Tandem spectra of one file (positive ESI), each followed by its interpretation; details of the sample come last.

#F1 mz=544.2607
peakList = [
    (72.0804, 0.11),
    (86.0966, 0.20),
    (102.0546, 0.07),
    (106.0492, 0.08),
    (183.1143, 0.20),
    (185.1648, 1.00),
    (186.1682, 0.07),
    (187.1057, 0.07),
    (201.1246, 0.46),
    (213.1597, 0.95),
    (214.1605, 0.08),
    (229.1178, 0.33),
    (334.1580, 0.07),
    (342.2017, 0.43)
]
Small ions: 106.0492 C3H8NO3+, 102.0546 C4H8NO2+, 86.0966 C5H12N+, 72.0804 C4H10N+. Commonly read as 86.0966 (leucine or isoleucine immonium), though other structures fit. No formula scored well. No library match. RT = 2.5 min

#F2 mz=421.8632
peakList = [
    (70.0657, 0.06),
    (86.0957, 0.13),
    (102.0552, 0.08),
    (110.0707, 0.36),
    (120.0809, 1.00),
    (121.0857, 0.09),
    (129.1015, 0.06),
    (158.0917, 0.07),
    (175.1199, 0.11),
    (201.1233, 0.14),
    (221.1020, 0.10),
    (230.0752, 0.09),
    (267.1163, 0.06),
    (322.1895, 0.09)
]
Small ions: 158.0917 C6H12N3O2+, 120.0809 C8H10N+, 110.0707 C5H8N3+, 102.0552 C4H8NO2+, 86.0957 C5H12N+, 70.0657 C4H8N+. Commonly read as 120.0809 (phenylalanine immonium), 110.0707 (histidine immonium), though other structures fit. No formula scored well. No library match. RT = 2.9 min

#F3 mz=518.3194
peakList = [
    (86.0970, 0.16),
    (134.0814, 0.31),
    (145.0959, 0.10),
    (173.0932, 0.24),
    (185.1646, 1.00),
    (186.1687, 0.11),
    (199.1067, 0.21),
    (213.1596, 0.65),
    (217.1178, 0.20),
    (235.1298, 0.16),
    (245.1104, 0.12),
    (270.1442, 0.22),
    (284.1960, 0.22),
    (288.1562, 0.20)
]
Small ions: 134.0814 C5H12NO3+. No formula scored well. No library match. RT = 2.6 min

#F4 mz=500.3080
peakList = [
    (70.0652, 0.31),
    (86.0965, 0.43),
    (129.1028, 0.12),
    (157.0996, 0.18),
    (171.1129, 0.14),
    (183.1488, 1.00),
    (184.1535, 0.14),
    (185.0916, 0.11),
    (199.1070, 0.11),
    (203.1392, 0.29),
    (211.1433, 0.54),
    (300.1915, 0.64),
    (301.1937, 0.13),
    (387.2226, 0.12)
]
Best ion formula, uncertain: C23H42N5O7+. Confidence 0.84. RT = 3.0 min.
Annotated peaks: 70.0652: C4H8N+; 86.0965: C5H12N+; 129.1028: C6H13N2O+; 171.1129: C8H15N2O2+; 183.1488: C10H19N2O+; 185.0916: C8H13N2O3+; 199.1070: C9H15N2O3+; 203.1392: C9H19N2O3+; 211.1433: C11H19N2O2+; 300.1915: C14H26N3O4+; 387.2226: C17H31N4O6+ (C6H11NO lost)
Candidates for C23H41N5O7 [M+H]+, with the chance of each: CCC(C)C(NC(=O)C(CO)NC(=O)C(NC(=O)C1CCCN1)C(C)CC)C(=O)NC(C)C(=O)O (in silico), p=4%; CC(C)CC(N)C(=O)NC(CO)C(=O)N1CCCC1C(=O)NC(CC(C)C)C(=O)NC(C)C(=O)O (in silico), p=4%; CCC(C)C(N)C(=O)NC(CO)C(=O)N1CCCC1C(=O)NC(CC(C)C)C(=O)NC(C)C(=O)O (in silico), p=3%; CC(C)CC(NC(=O)C1CCCN1)C(=O)NC(C(=O)NC(C(=O)NC(C)C(=O)O)C(C)C)C(C)O (in silico), p=3%; other, p=86%

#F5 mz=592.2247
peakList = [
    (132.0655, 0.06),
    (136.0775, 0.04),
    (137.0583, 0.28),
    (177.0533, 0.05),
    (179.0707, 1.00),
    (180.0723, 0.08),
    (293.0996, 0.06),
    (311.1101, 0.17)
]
Small ions: 132.0655 C5H10NO3+. No formula scored well. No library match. RT = 2.5 min

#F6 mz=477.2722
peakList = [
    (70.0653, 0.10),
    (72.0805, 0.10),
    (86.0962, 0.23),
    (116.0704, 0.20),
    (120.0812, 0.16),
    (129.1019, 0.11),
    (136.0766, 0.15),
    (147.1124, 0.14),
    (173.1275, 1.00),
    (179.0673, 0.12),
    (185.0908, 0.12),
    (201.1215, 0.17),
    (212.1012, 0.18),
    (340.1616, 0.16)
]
Ion C24H37N4O6+, likely [M+H]+ of C24H36N4O6; structure open. This scan alone may not settle the call. Confidence 0.89. RT = 2.8 min.
Annotated peaks: 70.0653: C4H8N+; 72.0805: C4H10N+; 86.0962: C5H12N+; 116.0704: C5H10NO2+; 120.0812: C8H10N+; 129.1019: C6H13N2O+; 147.1124: C6H15N2O2+; 173.1275: C8H17N2O2+; 340.1616: C16H24N2O6+•
Candidates for C24H36N4O6 [M+H]+, with the chance of each: CC(C)C(N)C(=O)NC(C(=O)NC(Cc1ccc(O)cc1)C(=O)N1CCCC1C(=O)O)C(C)C (in silico), p=17%; other, p=83%

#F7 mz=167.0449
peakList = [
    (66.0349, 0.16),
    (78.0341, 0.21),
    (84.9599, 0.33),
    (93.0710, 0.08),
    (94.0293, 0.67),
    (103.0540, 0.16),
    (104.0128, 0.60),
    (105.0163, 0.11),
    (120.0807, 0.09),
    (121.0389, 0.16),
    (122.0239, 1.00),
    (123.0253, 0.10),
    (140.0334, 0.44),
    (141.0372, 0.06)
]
[M+H]+ of C7H6N2O3, probably 6-carbamoylpyridine-2-carboxylic acid, NC(=O)c1cccc(C(=O)O)n1. Class: Pyridines and derivatives. Confidence 0.76. RT = 0.7 min.
Annotated peaks: 78.0341: C5H4N+ (C2H3NO3 lost); 94.0293: C5H4NO+ (C2H3NO2 lost); 121.0389: C6H5N2O+ (CH2O2 lost); 122.0239: C6H4NO2+ (CH3NO lost); 140.0334: C6H6NO3+ (HCN lost)
Candidates for C7H6N2O3 [M+H]+, with the chance of each: 6-carbamoylpyridine-2-carboxylic acid, NC(=O)c1cccc(C(=O)O)n1, p=76%; other, p=24%

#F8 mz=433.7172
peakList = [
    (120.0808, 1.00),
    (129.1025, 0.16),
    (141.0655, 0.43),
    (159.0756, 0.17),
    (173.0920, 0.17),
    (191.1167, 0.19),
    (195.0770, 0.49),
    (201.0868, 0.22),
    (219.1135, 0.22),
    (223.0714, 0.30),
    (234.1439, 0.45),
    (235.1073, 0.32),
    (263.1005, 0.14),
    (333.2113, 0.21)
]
Small ions: 173.0920 C7H13N2O3+, 159.0756 C6H11N2O3+, 141.0655 C6H9N2O2+, 129.1025 C6H13N2O+, 120.0808 C8H10N+. Commonly read as 120.0808 (phenylalanine immonium), though other structures fit. No formula scored well. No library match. RT = 2.6 min

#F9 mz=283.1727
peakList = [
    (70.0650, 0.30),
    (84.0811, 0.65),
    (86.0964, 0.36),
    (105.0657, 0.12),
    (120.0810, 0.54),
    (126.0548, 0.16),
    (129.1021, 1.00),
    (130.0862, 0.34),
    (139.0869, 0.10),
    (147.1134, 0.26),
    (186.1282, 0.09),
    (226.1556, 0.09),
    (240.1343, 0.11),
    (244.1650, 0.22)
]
Small ions: 130.0862 C6H12NO2+, 129.1021 C6H13N2O+, 105.0657 C3H9N2O2+, 86.0964 C5H12N+, 84.0811 C5H10N+, 70.0650 C4H8N+. Commonly read as 86.0964 (leucine or isoleucine immonium), 84.0811 (lysine or pipecolate immonium), 70.0650 (proline immonium), though other structures fit. No formula scored well. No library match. RT = 2.2 min

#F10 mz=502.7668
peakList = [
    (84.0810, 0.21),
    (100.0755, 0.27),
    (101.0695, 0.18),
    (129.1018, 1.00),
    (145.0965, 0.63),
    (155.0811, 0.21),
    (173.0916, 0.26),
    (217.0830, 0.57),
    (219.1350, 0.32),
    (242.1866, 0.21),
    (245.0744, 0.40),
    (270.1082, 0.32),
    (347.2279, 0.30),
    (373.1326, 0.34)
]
Small ions: 173.0916 C7H13N2O3+, 155.0811 C7H11N2O2+, 145.0965 C6H13N2O2+, 129.1018 C6H13N2O+, 100.0755 C5H10NO+, 84.0810 C5H10N+. Commonly read as 84.0810 (lysine or pipecolate immonium), though other structures fit. No formula scored well. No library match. RT = 2.6 min

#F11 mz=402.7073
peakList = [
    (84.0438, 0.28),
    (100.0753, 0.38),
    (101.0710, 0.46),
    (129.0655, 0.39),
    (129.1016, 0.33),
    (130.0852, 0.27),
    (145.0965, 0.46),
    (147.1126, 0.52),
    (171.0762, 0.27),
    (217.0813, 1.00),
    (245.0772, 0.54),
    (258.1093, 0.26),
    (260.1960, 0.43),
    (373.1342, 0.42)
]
Small ions: 171.0762 C7H11N2O3+, 147.1126 C6H15N2O2+, 145.0965 C6H13N2O2+, 129.0655 C5H9N2O2+, 101.0710 C4H9N2O+, 100.0753 C5H10NO+, 84.0438 C4H6NO+. Commonly read as 84.0438 (glutamate or glutamine fragment), though other structures fit. No formula scored well. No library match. RT = 0.5 min

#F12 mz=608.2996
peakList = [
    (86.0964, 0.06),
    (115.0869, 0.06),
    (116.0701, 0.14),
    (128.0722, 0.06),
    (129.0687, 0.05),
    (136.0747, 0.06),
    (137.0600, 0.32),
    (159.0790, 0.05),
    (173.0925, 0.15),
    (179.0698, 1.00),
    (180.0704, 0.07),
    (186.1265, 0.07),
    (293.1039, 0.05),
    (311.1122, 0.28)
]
Small ions: 137.0600 C8H9O2+, 116.0701 C5H10NO2+, 115.0869 C5H11N2O+, 86.0964 C5H12N+. No formula scored well. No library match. RT = 2.8 min

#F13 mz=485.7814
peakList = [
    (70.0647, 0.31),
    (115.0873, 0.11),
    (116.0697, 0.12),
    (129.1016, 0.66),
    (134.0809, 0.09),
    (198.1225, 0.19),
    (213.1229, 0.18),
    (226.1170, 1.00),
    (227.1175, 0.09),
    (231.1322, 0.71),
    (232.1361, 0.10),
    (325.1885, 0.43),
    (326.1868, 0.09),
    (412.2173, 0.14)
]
Small ions: 134.0809 C5H12NO3+, 116.0697 C5H10NO2+, 70.0647 C4H8N+. Commonly read as 70.0647 (proline immonium), though other structures fit. No formula scored well. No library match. RT = 2.8 min

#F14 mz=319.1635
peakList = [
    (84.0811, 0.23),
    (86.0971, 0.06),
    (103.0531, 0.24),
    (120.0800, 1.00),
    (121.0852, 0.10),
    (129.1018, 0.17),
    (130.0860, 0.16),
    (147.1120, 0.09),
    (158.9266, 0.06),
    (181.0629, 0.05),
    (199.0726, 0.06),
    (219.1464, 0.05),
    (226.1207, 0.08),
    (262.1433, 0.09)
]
Small ions: 147.1120 C6H15N2O2+, 130.0860 C6H12NO2+, 120.0800 C8H10N+, 84.0811 C5H10N+. Commonly read as 120.0800 (phenylalanine immonium), 84.0811 (lysine or pipecolate immonium), though other structures fit. No formula scored well. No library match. RT = 0.6 min

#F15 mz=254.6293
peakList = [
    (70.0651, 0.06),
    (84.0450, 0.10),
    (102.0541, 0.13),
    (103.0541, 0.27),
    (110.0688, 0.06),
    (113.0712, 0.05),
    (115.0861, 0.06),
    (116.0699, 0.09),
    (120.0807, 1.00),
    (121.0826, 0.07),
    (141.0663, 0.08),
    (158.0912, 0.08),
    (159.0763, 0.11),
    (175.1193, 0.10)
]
No formula scored well. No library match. RT = 0.4 min

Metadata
Organism: Acinonyx jubatus
Instrument: maXis
Study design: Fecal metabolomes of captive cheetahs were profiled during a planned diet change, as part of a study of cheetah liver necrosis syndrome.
Treatment: beef-only diet
Material: feces
Extract: 50% methanol
Method: C18 UHPLC, maXis Q-TOF, positive mode
Dataset: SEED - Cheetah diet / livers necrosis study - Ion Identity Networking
Tags: cheetah, liver, diet, food, fecal
MassIVE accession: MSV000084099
